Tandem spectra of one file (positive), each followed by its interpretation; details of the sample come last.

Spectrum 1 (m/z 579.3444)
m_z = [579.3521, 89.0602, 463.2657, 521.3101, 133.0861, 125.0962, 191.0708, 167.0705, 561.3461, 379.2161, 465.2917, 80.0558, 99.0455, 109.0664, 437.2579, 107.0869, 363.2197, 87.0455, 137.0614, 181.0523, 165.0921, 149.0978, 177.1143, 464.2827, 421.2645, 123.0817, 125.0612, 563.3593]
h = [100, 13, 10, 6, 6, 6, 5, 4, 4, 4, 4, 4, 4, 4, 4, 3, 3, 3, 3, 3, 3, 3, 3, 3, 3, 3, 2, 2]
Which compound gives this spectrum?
Fragments with one fitting formula: 133.0861 C6H13O3+, 125.0962 C8H13O+, 89.0602 C4H9O2+. Retention 3.9 min.

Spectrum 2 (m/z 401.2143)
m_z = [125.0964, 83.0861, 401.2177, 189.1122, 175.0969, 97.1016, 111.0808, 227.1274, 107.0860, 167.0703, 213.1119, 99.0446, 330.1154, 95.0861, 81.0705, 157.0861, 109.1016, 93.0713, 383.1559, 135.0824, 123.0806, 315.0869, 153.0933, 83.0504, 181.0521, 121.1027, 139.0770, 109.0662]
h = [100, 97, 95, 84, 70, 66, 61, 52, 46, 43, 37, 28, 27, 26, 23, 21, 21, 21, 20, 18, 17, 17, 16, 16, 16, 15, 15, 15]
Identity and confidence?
Fragments with one fitting formula: 157.0861 C8H13O3+, 125.0964 C8H13O+, 123.0806 C8H11O+, 111.0808 C7H11O+, 109.1016 C8H13+, 107.0860 C8H11+, 99.0446 C5H7O2+, 97.1016 C7H13+, 95.0861 C7H11+, 83.0861 C6H11+, 81.0705 C6H9+. Formula candidates: C18H34NaO8+ (85% of fragment height). Retention 3.9 min.

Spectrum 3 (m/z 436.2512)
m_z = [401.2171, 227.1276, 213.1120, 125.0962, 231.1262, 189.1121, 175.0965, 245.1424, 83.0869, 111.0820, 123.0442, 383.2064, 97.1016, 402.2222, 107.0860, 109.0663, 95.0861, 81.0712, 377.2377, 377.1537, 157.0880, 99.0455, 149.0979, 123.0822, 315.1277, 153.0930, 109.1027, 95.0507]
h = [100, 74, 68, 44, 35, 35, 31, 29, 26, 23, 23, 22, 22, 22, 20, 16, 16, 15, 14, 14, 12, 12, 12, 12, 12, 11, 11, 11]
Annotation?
Fragments with one fitting formula: 125.0962 C8H13O+, 123.0442 C7H7O2+, 107.0860 C8H11+, 97.1016 C7H13+, 95.0861 C7H11+. Retention 3.9 min.

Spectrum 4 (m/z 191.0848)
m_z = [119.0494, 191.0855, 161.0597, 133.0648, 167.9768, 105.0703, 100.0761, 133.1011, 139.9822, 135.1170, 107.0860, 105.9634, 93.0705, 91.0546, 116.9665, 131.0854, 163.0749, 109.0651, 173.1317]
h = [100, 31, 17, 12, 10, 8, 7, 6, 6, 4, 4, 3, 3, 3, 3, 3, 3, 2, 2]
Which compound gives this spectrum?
Tentative composition C15H11+. Possibly formed in the source. Much of the strong signal is not assigned to this ion. Retention 3.9 min.

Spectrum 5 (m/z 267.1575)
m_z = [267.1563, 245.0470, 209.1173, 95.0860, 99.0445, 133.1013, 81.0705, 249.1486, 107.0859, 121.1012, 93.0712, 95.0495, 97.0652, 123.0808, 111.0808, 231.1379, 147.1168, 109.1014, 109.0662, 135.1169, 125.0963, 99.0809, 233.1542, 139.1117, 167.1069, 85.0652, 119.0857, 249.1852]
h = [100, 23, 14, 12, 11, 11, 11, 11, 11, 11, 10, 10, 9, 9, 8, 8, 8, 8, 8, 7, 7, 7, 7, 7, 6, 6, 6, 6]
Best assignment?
Neutral losses: 2 H2O to 231.1379. Fragments with one fitting formula: 147.1168 C11H15+, 139.1117 C9H15O+, 135.1169 C10H15+, 133.1013 C10H13+, 125.0963 C8H13O+, 123.0808 C8H11O+, 121.1012 C9H13+, 119.0857 C9H11+, 111.0808 C7H11O+, 109.1014 C8H13+, 107.0859 C8H11+, 99.0809 C6H11O+, 99.0445 C5H7O2+, 97.0652 C6H9O+, 95.0860 C7H11+, 95.0495 C6H7O+, 85.0652 C5H9O+, 81.0705 C6H9+. Retention 3.9 min.

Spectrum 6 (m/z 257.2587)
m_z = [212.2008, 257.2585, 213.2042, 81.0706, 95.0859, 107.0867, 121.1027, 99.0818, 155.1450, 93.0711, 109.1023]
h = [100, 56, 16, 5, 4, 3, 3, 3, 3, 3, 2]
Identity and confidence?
Tentative composition C15H33N2O+. This ion alone may not settle the call. Retention 3.9 min.
Fragment ions: 81.0706: C6H9+; 95.0859: C7H11+; 212.2008: C13H26NO+ loss of C2H7N; 257.2585: C15H33N2O+ precursor

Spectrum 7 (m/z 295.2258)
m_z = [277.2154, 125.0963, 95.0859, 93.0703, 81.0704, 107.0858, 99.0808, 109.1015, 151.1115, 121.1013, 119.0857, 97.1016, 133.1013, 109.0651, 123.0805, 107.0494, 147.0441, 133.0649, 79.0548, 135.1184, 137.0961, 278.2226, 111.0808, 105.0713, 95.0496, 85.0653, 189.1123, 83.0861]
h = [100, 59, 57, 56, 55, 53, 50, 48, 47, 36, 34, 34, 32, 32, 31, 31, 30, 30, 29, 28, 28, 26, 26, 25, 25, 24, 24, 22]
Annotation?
The ion is C18H31O3+. Retention 3.9 min.
Fragment ions: 79.0548: C6H7+; 81.0704: C6H9+; 83.0861: C6H11+; 85.0653: C5H9O+; 93.0703: C7H9+; 95.0496: C6H7O+; 95.0859: C7H11+; 97.1016: C7H13+; 99.0808: C6H11O+; 107.0494: C7H7O+; 107.0858: C8H11+; 109.0651: C7H9O+; 109.1015: C8H13+; 111.0808: C7H11O+; 119.0857: C9H11+; 121.1013: C9H13+; 123.0805: C8H11O+; 125.0963: C8H13O+; 133.0649: C9H9O+; 133.1013: C10H13+; 137.0961: C9H13O+; 151.1115: C10H15O+

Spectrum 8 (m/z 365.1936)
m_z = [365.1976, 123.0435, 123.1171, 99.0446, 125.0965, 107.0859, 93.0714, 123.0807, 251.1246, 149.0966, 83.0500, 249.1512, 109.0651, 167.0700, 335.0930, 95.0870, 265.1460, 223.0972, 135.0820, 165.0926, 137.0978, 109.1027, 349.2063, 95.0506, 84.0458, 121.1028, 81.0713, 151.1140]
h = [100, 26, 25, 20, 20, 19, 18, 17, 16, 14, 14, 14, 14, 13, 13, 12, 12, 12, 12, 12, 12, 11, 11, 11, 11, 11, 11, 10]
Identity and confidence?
Tentative composition C20H29O6+. Retention 3.9 min.

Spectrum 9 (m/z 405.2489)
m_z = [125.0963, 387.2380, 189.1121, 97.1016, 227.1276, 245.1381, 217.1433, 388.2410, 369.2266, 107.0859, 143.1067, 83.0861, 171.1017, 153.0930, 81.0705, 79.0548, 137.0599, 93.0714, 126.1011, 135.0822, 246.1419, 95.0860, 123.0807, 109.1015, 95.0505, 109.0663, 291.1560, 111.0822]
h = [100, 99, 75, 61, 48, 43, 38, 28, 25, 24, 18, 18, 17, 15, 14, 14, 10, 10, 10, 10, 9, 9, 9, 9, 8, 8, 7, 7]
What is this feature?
Tentative composition C20H37O8+. Retention 3.9 min.
Fragment ions: 79.0548: C6H7+; 81.0705: C6H9+; 83.0861: C6H11+; 95.0860: C7H11+; 97.1016: C7H13+; 107.0859: C8H11+; 109.1015: C8H13+; 123.0807: C8H11O+; 125.0963: C8H13O+; 137.0599: C8H9O2+; 143.1067: C8H15O2+; 171.1017: C9H15O3+; 189.1121: C9H17O4+; 217.1433: C11H21O4+; 227.1276: C12H19O4+; 245.1381: C12H21O5+; 369.2266: C20H33O6+ loss of 2 H2O; 387.2380: C20H35O7+ loss of H2O

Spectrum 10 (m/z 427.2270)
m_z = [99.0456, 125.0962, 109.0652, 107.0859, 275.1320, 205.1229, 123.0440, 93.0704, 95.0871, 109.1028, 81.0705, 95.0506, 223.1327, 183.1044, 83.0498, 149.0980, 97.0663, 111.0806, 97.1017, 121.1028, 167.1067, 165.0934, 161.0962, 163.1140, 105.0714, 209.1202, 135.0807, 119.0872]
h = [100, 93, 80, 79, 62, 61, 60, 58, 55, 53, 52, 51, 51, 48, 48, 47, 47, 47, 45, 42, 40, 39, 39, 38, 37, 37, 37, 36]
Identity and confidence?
Tentative composition C16H32N6NaO6+. This ion alone may not settle the call. Retention 3.9 min.

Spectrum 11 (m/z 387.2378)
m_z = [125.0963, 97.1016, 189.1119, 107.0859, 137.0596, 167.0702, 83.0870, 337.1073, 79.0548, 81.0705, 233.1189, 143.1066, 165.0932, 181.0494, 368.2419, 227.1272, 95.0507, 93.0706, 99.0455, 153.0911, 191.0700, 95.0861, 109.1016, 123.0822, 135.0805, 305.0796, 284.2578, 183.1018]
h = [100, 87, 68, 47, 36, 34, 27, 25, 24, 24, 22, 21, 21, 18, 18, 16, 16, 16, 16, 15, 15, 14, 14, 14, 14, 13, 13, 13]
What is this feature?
Formula candidates: C20H35O7+ (67% of fragment height). Top candidate: [M+H]+ of C20H34O7. Under C20H35O7+: assigned ions: 227.1272 C12H19O4+, 191.0700 C11H11O3+, 189.1119 C9H17O4+, 183.1018 C10H15O3+, 181.0494 C9H9O4+, 167.0702 C9H11O3+, 153.0911 C9H13O2+, 143.1066 C8H15O2+, 137.0596 C8H9O2+, 135.0805 C9H11O+, 125.0963 C8H13O+, 109.1016 C8H13+, 107.0859 C8H11+, 97.1016 C7H13+, 95.0861 C7H11+, 93.0706 C7H9+, 81.0705 C6H9+, 79.0548 C6H7+. Retention 3.9 min.

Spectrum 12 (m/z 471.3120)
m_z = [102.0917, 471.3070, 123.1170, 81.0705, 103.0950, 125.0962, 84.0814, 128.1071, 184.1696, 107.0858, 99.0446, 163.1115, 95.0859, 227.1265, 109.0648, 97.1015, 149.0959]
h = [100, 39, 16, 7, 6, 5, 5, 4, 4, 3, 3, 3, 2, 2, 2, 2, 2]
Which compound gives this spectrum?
Fragments with one fitting formula: 123.1170 C9H15+, 102.0917 C5H12NO+, 81.0705 C6H9+. Retention 3.9 min.

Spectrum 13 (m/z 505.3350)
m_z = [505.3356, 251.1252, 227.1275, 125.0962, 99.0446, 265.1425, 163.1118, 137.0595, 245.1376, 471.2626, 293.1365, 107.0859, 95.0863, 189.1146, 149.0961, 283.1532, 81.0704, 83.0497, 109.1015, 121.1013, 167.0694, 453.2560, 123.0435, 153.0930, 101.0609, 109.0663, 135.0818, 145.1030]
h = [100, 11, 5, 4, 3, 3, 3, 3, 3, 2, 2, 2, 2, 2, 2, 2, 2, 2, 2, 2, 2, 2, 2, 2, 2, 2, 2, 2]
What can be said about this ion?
The ion is C24H50NaO9+. This ion alone may not settle the call. Retention 3.9 min.

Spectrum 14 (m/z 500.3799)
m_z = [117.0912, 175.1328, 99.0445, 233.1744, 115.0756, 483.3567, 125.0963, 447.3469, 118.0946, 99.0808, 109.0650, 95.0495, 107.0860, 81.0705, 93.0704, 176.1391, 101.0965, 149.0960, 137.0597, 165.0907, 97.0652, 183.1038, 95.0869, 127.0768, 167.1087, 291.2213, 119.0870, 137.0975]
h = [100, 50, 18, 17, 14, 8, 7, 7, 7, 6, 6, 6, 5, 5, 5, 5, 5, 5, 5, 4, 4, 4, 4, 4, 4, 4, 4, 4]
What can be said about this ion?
Likely PPG (8), CC(O)COC(C)COC(C)COC(C)COC(C)COC(C)COC(C)COC(C)CO (C24H50O9, [M+NH4]+). Likely class: Organooxygen compounds. Retention 3.9 min.
Fragment ions: 81.0705: C6H9+; 93.0704: C7H9+; 95.0495: C6H7O+; 97.0652: C6H9O+; 99.0445: C5H7O2+; 99.0808: C6H11O+; 101.0965: C6H13O+; 107.0860: C8H11+; 109.0650: C7H9O+; 115.0756: C6H11O2+; 117.0912: C6H13O2+; 125.0963: C8H13O+; 137.0597: C8H9O2+; 149.0960: C10H13O+; 165.0907: C10H13O2+; 175.1328: C9H19O3+; 233.1744: C12H25O4+
Chance of each structure for C24H50O9 [M+NH4]+: 0.72 PPG (8), CC(O)COC(C)COC(C)COC(C)COC(C)COC(C)COC(C)COC(C)CO; 0.05 OCCCOCCCOCCCOCCCOCCCOCCCOCCCOCCCO; 0.04 CC(O)COC(C)COC(C)COC(C)COCC(C)OCC(C)OCC(C)OCC(C)O; 0.19 something else

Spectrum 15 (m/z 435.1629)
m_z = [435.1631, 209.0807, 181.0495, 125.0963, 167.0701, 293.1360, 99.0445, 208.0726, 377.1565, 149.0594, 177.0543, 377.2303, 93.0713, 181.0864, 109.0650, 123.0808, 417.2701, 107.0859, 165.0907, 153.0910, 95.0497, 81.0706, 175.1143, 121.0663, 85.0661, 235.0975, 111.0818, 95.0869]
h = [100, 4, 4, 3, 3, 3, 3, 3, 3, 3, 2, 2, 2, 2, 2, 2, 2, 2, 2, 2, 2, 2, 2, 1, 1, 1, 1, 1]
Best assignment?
Tentative composition C20H28NaO9+. This ion alone may not settle the call. Retention 3.9 min.
Fragment ions: 81.0706: C6H9+; 95.0497: C6H7O+; 99.0445: C5H7O2+; 107.0859: C8H11+; 109.0650: C7H9O+; 123.0808: C8H11O+; 125.0963: C8H13O+; 149.0594: C9H9O2+; 153.0910: C9H13O2+; 165.0907: C10H13O2+; 167.0701: C9H11O3+; 177.0543: C10H9O3+; 181.0495: C9H9O4+; 181.0864: C10H13O3+; 208.0726: C11H12O4+•; 209.0807: C11H13O4+; 235.0975: C13H15O4+; 293.1360: C14H22NaO5+; 377.1565: C18H26NaO7+ loss of C2H2O2; 435.1631: C20H28NaO9+ precursor

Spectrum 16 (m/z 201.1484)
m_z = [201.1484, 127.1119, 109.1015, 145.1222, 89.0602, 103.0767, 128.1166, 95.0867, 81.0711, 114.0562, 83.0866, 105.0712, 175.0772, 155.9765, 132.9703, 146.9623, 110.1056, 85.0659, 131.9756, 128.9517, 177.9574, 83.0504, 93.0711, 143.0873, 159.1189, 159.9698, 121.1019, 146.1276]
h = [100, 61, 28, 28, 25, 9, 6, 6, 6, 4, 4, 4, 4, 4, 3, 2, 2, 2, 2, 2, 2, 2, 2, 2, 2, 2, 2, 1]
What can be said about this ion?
The ion is C11H21O3+. This scan alone may not settle the call. Retention 3.9 min.
Fragment ions: 83.0866: C6H11+; 109.1015: C8H13+ loss of C3H8O3; 127.1119: C8H15O+ loss of C3H6O2; 145.1222: C8H17O2+ loss of C3H4O; 201.1484: C11H21O3+ precursor

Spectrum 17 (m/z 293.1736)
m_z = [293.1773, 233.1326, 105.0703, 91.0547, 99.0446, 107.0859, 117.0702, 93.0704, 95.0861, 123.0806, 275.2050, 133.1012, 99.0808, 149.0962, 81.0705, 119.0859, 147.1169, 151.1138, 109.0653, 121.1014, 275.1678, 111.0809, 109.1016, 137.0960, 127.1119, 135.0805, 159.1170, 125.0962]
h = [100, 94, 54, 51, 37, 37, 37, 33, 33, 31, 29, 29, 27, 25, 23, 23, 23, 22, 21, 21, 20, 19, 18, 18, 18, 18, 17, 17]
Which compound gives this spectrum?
Neutral losses: C6H10O4 to 147.1169. Fragments with one fitting formula: 159.1170 C12H15+, 149.0962 C10H13O+, 147.1169 C11H15+, 137.0960 C9H13O+, 135.0805 C9H11O+, 133.1012 C10H13+, 127.1119 C8H15O+, 125.0962 C8H13O+, 123.0806 C8H11O+, 121.1014 C9H13+, 119.0859 C9H11+, 117.0702 C9H9+, 111.0809 C7H11O+, 109.1016 C8H13+, 109.0653 C7H9O+, 107.0859 C8H11+, 105.0703 C8H9+, 99.0808 C6H11O+, 99.0446 C5H7O2+, 95.0861 C7H11+, 93.0704 C7H9+, 91.0547 C7H7+, 81.0705 C6H9+. Retention 4.0 min.

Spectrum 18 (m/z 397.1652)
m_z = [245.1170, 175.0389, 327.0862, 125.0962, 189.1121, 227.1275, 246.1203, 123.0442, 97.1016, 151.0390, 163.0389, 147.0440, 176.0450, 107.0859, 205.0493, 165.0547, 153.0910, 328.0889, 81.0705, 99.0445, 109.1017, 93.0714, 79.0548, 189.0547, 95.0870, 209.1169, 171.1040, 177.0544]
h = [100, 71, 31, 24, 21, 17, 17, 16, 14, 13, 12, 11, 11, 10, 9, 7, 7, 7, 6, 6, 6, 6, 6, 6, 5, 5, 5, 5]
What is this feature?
Tentative composition C23H25O6+. Retention 4.0 min.
Fragment ions: 79.0548: C6H7+; 81.0705: C6H9+; 97.1016: C7H13+; 99.0445: C5H7O2+; 107.0859: C8H11+; 109.1017: C8H13+; 123.0442: C7H7O2+; 125.0962: C8H13O+; 147.0440: C9H7O2+; 151.0390: C8H7O3+; 153.0910: C9H13O2+; 163.0389: C9H7O3+; 165.0547: C9H9O3+; 175.0389: C10H7O3+; 177.0544: C10H9O3+; 189.0547: C11H9O3+; 189.1121: C9H17O4+; 205.0493: C11H9O4+; 209.1169: C12H17O3+; 227.1275: C12H19O4+; 245.1170: C15H17O3+; 327.0862: C18H15O6+ loss of C5H10

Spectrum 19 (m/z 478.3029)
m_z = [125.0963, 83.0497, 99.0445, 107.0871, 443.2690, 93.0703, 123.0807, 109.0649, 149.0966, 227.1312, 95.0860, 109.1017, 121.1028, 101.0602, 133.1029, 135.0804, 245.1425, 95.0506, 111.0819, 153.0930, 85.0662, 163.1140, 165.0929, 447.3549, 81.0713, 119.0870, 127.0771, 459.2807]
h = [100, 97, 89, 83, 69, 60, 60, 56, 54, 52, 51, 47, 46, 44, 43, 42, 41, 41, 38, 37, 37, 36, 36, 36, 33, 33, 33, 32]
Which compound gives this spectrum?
Tentative composition C23H44NO9+. Retention 4.0 min.

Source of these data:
Listed for the study as a whole: Homo sapiens, environmental samples
Acquired on: Orbitrap (Q-Exactive)
Study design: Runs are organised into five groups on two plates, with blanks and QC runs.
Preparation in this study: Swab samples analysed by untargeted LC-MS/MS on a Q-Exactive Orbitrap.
Sample metadata: material: swab
